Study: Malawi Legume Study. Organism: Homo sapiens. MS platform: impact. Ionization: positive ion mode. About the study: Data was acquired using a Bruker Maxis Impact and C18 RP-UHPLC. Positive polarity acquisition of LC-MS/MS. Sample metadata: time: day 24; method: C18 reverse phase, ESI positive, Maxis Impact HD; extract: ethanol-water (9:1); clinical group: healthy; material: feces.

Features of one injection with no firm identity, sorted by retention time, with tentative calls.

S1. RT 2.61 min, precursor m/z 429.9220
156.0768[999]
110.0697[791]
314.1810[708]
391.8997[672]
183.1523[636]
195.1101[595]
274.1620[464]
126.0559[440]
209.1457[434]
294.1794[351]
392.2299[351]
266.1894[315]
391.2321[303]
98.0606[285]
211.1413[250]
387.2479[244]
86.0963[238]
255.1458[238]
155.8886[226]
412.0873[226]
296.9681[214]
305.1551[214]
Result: Fragments with one fitting formula: 126.0559 C6H8NO2+, 86.0963 C5H12N+. No confident formula. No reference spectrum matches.

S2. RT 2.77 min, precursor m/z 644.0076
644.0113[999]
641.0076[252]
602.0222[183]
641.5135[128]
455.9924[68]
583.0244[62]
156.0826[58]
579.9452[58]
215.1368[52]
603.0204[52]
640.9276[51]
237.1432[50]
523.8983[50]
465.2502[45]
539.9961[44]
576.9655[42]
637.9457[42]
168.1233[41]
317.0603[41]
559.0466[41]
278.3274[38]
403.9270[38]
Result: No confident formula. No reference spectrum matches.

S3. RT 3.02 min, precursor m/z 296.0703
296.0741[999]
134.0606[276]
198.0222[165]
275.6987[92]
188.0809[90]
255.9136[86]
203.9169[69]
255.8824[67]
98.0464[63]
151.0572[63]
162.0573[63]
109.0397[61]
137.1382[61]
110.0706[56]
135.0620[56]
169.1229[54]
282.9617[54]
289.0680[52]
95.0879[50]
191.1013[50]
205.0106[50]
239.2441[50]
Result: Fragments with one fitting formula: 109.0397 C5H5N2O+. No confident formula. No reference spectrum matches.

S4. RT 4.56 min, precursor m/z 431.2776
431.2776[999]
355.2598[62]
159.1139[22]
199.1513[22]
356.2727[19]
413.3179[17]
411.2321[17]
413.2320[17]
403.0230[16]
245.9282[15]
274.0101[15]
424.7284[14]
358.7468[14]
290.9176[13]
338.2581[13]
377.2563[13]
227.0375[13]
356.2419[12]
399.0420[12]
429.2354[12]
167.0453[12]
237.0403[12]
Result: Ion formula probably C24H40NaO5+.

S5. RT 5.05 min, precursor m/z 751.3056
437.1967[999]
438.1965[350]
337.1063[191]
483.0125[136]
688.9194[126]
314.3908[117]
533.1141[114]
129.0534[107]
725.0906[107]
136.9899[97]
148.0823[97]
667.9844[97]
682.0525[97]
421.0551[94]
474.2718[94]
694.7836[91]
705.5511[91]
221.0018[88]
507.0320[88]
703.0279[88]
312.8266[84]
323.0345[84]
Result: No confident formula. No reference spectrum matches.

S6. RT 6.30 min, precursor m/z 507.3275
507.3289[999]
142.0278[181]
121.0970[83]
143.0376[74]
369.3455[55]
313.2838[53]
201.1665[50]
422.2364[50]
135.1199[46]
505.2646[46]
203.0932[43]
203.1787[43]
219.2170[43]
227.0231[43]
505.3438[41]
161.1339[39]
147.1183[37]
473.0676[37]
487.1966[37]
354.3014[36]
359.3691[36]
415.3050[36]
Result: Fragments with one fitting formula: 161.1339 C12H17+, 147.1183 C11H15+, 121.0970 C4H13N2O2+. No confident formula. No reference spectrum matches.

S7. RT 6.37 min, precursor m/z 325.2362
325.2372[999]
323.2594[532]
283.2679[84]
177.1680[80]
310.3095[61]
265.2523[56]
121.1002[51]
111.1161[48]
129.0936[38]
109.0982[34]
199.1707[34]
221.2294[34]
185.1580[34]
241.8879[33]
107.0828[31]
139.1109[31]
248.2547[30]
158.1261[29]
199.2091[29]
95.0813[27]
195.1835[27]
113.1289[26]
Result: Ion formula C17H34NaO4+; adduct and structure open. Another ion of the same compound would help confirm this.

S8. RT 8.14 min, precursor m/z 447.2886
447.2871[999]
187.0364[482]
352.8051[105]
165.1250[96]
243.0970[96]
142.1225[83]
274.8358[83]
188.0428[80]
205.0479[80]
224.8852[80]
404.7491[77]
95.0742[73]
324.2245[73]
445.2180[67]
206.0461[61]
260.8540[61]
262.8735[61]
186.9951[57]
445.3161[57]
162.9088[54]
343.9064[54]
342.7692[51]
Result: Ion formula probably C28H40NaO3+. This scan alone may not settle the call.

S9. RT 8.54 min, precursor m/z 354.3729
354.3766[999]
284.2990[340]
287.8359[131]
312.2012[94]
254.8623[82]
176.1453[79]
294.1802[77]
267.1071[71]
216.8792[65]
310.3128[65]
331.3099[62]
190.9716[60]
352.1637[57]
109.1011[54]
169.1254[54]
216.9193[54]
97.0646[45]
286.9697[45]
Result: Ion formula probably C23H48NO+. This scan alone may not settle the call.

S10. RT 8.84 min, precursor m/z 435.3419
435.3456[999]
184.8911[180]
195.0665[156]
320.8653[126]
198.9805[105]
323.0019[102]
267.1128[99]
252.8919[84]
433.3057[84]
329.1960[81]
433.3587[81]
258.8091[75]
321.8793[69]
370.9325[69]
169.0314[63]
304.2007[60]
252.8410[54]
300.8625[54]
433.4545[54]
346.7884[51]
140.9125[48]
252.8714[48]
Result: Ion formula probably C25H48NaO4+. Another ion of the same compound would help confirm this.

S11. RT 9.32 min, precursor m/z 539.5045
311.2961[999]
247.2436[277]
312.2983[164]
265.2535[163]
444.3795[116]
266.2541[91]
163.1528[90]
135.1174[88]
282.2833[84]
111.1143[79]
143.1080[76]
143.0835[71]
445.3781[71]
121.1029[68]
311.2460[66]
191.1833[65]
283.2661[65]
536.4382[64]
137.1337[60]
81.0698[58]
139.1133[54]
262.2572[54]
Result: Ion formula probably C34H67O4+. This scan alone may not settle the call.
Assigned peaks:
- m/z 311.2961 C20H39O2+
- m/z 283.2661 C18H35O2+
- m/z 265.2535 C18H33O+
- m/z 247.2436 C18H31+
- m/z 143.1080 C8H15O2+
- m/z 139.1133 C9H15O+
- m/z 137.1337 C10H17+
- m/z 135.1174 C10H15+
- m/z 81.0698 C6H9+

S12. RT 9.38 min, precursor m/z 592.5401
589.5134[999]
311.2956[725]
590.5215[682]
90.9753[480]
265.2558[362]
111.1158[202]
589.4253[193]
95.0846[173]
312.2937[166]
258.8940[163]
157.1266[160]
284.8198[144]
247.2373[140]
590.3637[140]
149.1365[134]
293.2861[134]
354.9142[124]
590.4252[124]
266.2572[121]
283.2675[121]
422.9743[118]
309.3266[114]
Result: Ion formula probably C38H71O4+. The selected precursor is its M+1 isotope peak.

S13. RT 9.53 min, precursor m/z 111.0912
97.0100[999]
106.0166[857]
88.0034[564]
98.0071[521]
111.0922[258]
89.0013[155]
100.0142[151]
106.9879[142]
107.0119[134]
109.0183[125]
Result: Ion formula probably C6H11N2+. This scan alone may not settle the call. Some main peaks are unassigned, so the spectrum may be mixed.

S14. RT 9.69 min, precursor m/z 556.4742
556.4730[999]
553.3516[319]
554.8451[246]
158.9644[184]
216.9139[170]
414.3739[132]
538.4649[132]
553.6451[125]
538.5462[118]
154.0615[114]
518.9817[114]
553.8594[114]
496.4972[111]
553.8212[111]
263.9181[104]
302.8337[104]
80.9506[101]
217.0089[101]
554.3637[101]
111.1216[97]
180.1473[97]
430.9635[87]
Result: Ion formula probably C36H62NO3+. This scan alone may not settle the call. Some main peaks are unassigned, so the spectrum may be mixed.

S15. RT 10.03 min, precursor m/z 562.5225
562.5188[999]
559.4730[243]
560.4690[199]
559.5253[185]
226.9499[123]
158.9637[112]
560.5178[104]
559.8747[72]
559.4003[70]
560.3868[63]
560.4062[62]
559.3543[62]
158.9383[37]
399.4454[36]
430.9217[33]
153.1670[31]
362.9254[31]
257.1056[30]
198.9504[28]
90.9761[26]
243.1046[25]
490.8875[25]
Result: Ion formula probably C36H68NO3+. This scan alone may not settle the call.

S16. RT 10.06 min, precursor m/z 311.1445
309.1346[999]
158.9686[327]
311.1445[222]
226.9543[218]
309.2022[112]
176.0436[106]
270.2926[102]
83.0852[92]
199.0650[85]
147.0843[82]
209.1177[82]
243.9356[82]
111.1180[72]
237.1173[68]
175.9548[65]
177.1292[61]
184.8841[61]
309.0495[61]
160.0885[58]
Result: Fragments with one fitting formula: 111.1180 C8H15+, 83.0852 C6H11+. No confident formula. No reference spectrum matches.

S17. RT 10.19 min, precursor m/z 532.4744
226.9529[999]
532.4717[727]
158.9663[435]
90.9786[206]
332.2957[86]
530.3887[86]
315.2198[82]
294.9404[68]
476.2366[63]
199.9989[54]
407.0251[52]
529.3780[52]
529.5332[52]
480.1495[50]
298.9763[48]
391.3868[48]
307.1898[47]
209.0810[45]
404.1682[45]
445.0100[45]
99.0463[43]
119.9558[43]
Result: Ion formula probably C34H62NO3+. This scan alone may not settle the call. Some main peaks are unassigned, so the spectrum may be mixed.

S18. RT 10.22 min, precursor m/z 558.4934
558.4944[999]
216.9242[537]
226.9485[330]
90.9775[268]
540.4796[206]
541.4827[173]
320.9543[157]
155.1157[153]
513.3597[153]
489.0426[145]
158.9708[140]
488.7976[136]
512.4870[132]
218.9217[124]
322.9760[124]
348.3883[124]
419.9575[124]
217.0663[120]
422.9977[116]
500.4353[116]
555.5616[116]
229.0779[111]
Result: Ion formula probably C36H64NO3+. This scan alone may not settle the call. Some main peaks are unassigned, so the spectrum may be mixed.

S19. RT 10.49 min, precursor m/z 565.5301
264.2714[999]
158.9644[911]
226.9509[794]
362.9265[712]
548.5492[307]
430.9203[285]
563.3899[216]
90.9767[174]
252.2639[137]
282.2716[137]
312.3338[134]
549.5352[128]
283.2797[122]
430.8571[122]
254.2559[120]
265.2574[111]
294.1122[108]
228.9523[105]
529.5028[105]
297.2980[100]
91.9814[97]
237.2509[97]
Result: Ion formula probably C35H69N2O3+. Some main peaks are unassigned, so the spectrum may be mixed.

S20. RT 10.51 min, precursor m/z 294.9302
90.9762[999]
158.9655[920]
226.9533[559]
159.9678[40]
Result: Reads as inorganic or metal-containing ion.
